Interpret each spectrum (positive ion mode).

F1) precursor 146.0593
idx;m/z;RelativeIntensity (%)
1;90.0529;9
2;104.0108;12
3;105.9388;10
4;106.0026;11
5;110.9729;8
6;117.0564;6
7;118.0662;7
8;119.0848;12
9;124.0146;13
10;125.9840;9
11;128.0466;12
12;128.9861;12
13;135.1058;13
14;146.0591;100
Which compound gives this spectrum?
Ion formula C9H8NO+; adduct and structure open. This scan alone may not settle the call. It comes off at 1.4 min.

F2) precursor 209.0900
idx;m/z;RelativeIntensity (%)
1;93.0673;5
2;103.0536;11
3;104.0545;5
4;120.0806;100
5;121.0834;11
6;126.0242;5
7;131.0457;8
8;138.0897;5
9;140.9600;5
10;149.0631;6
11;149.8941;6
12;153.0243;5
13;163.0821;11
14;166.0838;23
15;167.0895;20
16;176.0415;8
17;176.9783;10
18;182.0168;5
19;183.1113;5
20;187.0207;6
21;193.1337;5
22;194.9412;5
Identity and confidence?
Neutral losses: HNCO to 166.0838, CH2O2 to 163.0821. It comes off at 3.0 min.

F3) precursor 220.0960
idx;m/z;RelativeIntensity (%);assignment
1;115.0585;13;
2;116.0552;14;
3;117.0547;16;C5H9O3+
4;118.0641;15;C8H8N+
5;129.0585;10;
6;130.0658;100;C9H8N+
7;131.0686;17;
8;132.0801;19;C9H10N+
9;142.0630;11;C10H8N+
10;156.0803;30;C11H10N+
11;158.0598;16;C10H8NO+
12;158.9725;10;
13;160.0769;35;C10H10NO+
14;174.0984;11;
15;177.0016;11;
16;177.0466;11;
17;181.0571;13;
18;181.1026;12;
19;184.0739;22;C12H10NO+
20;195.9681;12;
21;202.0835;15;C12H12NO2+
22;216.9304;11;
Best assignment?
Best ion formula, uncertain: C12H14NO3+. Confidence 0.84. It comes off at 5.4 min.

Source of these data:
Organism: Streptococcus sp. C150
MS platform: maXis
Preparation in this study: Biofilm ethyl acetate extraction, then acetonitrile/methanol; UHPLC Kinetex C18 with maXis qTOF, positive ESI, m/z 100-2000, data-dependent MS/MS.
Sample metadata: material: biofilm extract
Study: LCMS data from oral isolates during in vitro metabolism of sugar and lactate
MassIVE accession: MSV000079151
